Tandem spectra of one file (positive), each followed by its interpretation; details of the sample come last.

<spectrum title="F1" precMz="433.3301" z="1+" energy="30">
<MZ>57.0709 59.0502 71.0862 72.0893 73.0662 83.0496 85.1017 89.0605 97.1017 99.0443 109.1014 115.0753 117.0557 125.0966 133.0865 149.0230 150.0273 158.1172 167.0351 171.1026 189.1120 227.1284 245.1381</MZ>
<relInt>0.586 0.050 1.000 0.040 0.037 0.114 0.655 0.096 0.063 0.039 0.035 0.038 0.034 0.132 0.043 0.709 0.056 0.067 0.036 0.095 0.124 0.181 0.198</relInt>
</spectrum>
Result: C27H45O4+; most likely C27H44O4 as [M+H]+. No structure assigned. Estimated probability 0.88. Elutes at 785 s.
Possible structures for C27H44O4 [M+H]+ (probability): 0.14 CC(C)CCCCCCCOC(=O)c1ccccc1C(=O)OCCCCCCC(C)C | 0.09 2-O-decyl 1-O-nonyl benzene-1,2-dicarboxylate, CCCCCCCCCCOC(=O)c1ccccc1C(=O)OCCCCCCCCC | 0.77 not listed
Fragment ions: 227.1284 = C12H19O4+ | 189.1120 = C9H17O4+ | 171.1026 = C9H15O3+ | 149.0230 = C8H5O3+ | 125.0966 = C8H13O+ | 97.1017 = C7H13+ | 85.1017 = C6H13+ | 83.0496 = C5H7O+ | 71.0862 = C5H11+ | 59.0502 = C3H7O+ | 57.0709 = C4H9+

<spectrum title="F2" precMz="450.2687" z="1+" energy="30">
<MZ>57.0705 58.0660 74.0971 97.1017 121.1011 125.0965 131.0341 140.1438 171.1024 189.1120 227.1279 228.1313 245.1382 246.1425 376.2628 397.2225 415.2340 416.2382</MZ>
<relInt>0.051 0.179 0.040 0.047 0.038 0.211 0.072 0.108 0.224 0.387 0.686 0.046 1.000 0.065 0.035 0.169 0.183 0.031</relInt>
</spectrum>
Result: Ion formula probably C21H40NO9+. Elutes at 785 s.
Fragment ions: 415.2340 = C21H35O8+ | 397.2225 = C21H33O7+ | 245.1382 = C12H21O5+ | 227.1279 = C12H19O4+ | 189.1120 = C9H17O4+ | 171.1024 = C9H15O3+ | 131.0341 = C5H7O4+ | 125.0965 = C8H13O+ | 97.1017 = C7H13+ | 57.0705 = C4H9+

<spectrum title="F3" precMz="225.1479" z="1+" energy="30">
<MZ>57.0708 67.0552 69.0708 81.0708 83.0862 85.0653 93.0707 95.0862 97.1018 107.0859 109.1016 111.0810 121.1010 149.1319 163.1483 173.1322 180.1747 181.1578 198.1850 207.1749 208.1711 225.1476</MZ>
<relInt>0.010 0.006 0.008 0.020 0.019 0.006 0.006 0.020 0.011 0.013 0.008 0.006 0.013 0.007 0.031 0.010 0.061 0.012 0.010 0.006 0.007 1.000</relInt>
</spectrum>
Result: Small ions: 163.1483 C12H19+, 121.1010 C9H13+, 111.0810 C7H11O+, 109.1016 C8H13+, 107.0859 C8H11+, 97.1018 C7H13+, 95.0862 C7H11+, 93.0707 C7H9+, 85.0653 C5H9O+, 83.0862 C6H11+. Elutes at 787 s.

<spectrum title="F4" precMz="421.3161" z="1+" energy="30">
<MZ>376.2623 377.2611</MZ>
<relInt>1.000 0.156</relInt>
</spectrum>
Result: Ion formula probably C23H41N4O3+. Elutes at 787 s.

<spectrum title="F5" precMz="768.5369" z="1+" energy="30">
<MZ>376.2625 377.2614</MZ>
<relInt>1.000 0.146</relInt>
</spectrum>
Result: [2M+NH4]+ of C21H33N3O3; best candidate, uncertain: CC(C)(C)C(=O)Nc1cc(NC(=O)C(C)(C)C)cc(NC(=O)C(C)(C)C)c1. Another ion of the same compound would help confirm this. Estimated probability 0.70. Elutes at 788 s.
Fragment ions: 377.2614 = C25H33N2O+

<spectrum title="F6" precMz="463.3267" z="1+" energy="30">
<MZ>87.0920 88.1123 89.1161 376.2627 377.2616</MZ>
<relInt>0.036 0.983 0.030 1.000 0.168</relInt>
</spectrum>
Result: Small ions: 88.1123 C5H14N+. Tentative formulas, best first: C25H43N4O4+, score 0.39. Elutes at 788 s.

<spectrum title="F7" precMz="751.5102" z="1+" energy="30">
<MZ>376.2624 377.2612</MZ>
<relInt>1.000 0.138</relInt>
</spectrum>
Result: [2M+H]+ of C21H33N3O3, probably CC(C)(C)C(=O)Nc1cc(NC(=O)C(C)(C)C)cc(NC(=O)C(C)(C)C)c1. Another ion of the same compound would help confirm this. Estimated probability 0.72. Elutes at 788 s.
Fragment ions: 377.2612 = C25H33N2O+

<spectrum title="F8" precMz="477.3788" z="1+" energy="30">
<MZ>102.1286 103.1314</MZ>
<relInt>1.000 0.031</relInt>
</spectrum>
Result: Small ions: 102.1286 C6H16N+. Tentative formulas, best first: C27H49N4O3+, score 0.69. If right, neutral C27H48N4O3, [M+H]+. Elutes at 788 s.

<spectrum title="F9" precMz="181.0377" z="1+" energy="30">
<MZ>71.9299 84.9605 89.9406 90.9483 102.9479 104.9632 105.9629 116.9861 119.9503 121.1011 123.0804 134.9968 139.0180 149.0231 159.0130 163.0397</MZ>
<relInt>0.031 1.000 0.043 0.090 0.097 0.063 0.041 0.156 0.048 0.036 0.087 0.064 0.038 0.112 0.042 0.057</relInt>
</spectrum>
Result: Likely metal adduct ion. Estimated probability 0.58. Elutes at 790 s.

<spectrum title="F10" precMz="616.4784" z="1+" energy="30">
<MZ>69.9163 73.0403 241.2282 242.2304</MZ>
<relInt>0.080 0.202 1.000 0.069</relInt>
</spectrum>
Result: Small ions: 73.0403 C2H5N2O+. Tentative formulas, best first: C35H62N5O4+, score 0.16. Elutes at 790 s.

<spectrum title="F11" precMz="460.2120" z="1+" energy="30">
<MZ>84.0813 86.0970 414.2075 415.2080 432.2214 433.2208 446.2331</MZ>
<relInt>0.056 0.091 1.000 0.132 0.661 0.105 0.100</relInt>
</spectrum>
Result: Small ions: 86.0970 C5H12N+, 84.0813 C5H10N+. Elutes at 791 s.

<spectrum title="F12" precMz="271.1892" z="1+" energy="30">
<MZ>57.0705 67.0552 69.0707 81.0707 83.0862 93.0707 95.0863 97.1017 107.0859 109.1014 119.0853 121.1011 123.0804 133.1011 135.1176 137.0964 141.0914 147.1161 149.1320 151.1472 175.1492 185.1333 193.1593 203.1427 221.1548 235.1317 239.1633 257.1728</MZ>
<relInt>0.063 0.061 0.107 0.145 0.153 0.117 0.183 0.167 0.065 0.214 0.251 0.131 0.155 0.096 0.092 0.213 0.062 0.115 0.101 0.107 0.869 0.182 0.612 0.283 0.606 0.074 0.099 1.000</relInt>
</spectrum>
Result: Ion formula C15H27O4+; adduct and structure open. Estimated probability 1.00. Elutes at 792 s.
Fragment ions: 221.1548 = C14H21O2+ | 193.1593 = C13H21O+ | 185.1333 = C14H17+ | 175.1492 = C13H19+ | 149.1320 = C11H17+ | 141.0914 = C8H13O2+ | 137.0964 = C9H13O+ | 135.1176 = C10H15+ | 133.1011 = C10H13+ | 123.0804 = C8H11O+ | 121.1011 = C9H13+ | 119.0853 = C9H11+ | 109.1014 = C8H13+ | 107.0859 = C8H11+ | 97.1017 = C7H13+ | 95.0863 = C7H11+ | 93.0707 = C7H9+ | 83.0862 = C6H11+ | 81.0707 = C6H9+ | 69.0707 = C5H9+ | 67.0552 = C5H7+ | 57.0705 = C4H9+

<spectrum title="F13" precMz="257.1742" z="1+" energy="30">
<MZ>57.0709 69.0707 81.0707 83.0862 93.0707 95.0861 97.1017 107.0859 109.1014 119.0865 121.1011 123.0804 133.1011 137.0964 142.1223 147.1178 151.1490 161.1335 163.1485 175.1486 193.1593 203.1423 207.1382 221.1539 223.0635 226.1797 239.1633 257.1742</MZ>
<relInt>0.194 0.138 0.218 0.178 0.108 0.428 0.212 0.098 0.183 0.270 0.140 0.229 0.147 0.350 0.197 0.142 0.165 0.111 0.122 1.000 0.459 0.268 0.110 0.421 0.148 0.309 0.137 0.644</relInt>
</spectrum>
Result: A weak lead: FA 14:2;O2, C14H24O4, [M+H]+. Estimated probability 0.63. Elutes at 792 s.
Fragment ions: 257.1742 = C14H25O4+ (precursor) | 221.1539 = C14H21O2+ | 207.1382 = C13H19O2+ | 193.1593 = C13H21O+ | 175.1486 = C13H19+ | 163.1485 = C12H19+ | 161.1335 = C12H17+ | 151.1490 = C11H19+ | 147.1178 = C11H15+ | 137.0964 = C9H13O+ | 133.1011 = C10H13+ | 123.0804 = C8H11O+ | 121.1011 = C9H13+ | 119.0865 = C9H11+ | 109.1014 = C8H13+ | 107.0859 = C8H11+ | 97.1017 = C7H13+ | 95.0861 = C7H11+ | 93.0707 = C7H9+ | 83.0862 = C6H11+ | 81.0707 = C6H9+ | 69.0707 = C5H9+ | 57.0709 = C4H9+

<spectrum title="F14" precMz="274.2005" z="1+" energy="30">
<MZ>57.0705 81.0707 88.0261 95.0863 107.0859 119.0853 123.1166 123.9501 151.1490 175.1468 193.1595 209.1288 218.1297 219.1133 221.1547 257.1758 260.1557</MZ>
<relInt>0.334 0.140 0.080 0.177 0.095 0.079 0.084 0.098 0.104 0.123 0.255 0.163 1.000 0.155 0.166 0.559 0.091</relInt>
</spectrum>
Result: C14H28NO4+; most likely C14H24O4 as [M+NH4]+. No structure assigned. Estimated probability 0.94. Elutes at 793 s.
Fragment ions: 257.1758 = C14H25O4+ | 221.1547 = C14H21O2+ | 193.1595 = C13H21O+ | 151.1490 = C11H19+ | 123.1166 = C9H15+ | 119.0853 = C9H11+ | 107.0859 = C8H11+ | 95.0863 = C7H11+ | 81.0707 = C6H9+ | 57.0705 = C4H9+

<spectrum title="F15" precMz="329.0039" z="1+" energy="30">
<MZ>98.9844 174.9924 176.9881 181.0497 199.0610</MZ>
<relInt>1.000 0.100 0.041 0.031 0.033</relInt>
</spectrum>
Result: Ion formula probably C9H19Cl3O4P+. What was isolated is the M+2 isotope of that ion. Estimated probability 0.76. Elutes at 793 s.

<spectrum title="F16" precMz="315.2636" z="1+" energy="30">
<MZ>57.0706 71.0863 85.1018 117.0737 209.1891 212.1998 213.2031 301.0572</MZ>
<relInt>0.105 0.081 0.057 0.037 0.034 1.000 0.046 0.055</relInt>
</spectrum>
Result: Ion formula C17H35N2O3+; adduct and structure open. This scan alone may not settle the call. Elutes at 793 s.

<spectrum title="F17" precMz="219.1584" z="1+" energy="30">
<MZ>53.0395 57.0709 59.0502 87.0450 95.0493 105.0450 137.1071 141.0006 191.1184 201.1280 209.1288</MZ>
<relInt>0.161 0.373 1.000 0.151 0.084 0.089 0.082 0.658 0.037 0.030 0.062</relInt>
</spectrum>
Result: Ion formula probably C11H23O4+. Another ion of the same compound would help confirm this. Estimated probability 0.74. Elutes at 794 s.
Fragment ions: 95.0493 = C6H7O+ | 87.0450 = C4H7O2+ | 59.0502 = C3H7O+ | 57.0709 = C4H9+ | 53.0395 = C4H5+

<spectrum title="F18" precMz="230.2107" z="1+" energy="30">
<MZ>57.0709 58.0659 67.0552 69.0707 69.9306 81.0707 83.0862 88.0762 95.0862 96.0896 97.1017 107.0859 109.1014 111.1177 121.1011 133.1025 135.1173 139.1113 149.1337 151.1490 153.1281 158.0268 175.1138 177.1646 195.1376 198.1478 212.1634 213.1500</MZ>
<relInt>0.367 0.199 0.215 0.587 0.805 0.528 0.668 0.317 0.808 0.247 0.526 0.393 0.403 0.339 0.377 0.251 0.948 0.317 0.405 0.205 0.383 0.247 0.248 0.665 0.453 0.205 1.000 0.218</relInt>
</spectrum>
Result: Ion formula C13H28NO2+; adduct and structure open. Estimated probability 1.00. Elutes at 794 s.
Fragment ions: 177.1646 = C13H21+ | 153.1281 = C10H17O+ | 151.1490 = C11H19+ | 149.1337 = C11H17+ | 135.1173 = C10H15+ | 121.1011 = C9H13+ | 111.1177 = C8H15+ | 109.1014 = C8H13+ | 107.0859 = C8H11+ | 97.1017 = C7H13+ | 95.0862 = C7H11+ | 83.0862 = C6H11+ | 81.0707 = C6H9+ | 69.0707 = C5H9+ | 67.0552 = C5H7+ | 57.0709 = C4H9+

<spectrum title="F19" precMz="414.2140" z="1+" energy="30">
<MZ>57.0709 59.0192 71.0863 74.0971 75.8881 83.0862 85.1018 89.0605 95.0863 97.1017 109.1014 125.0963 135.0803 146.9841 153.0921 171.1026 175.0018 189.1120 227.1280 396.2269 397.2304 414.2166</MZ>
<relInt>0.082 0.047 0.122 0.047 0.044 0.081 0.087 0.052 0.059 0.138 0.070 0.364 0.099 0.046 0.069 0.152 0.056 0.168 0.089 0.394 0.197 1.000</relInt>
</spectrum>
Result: Ion formula probably C21H33KN3O3+. Another ion of the same compound would help confirm this. Estimated probability 0.60. Elutes at 794 s.
Fragment ions: 414.2166 = C21H33KN3O3+ (precursor) | 171.1026 = C9H15O3+ | 153.0921 = C9H13O2+ | 146.9841 = C6H4KO2+ | 135.0803 = C9H11O+ | 125.0963 = C8H13O+ | 109.1014 = C8H13+ | 97.1017 = C7H13+ | 95.0863 = C7H11+ | 85.1018 = C6H13+ | 83.0862 = C6H11+ | 74.0971 = C4H12N+ | 71.0863 = C5H11+ | 57.0709 = C4H9+

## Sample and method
Source: Homo sapiens
Instrument: Agilent 6545 QTOF
Extract: 80% methanol
Material: breast cancer cells
Strain: MDA-MB-231
Genotype: control (empty vector)
Sample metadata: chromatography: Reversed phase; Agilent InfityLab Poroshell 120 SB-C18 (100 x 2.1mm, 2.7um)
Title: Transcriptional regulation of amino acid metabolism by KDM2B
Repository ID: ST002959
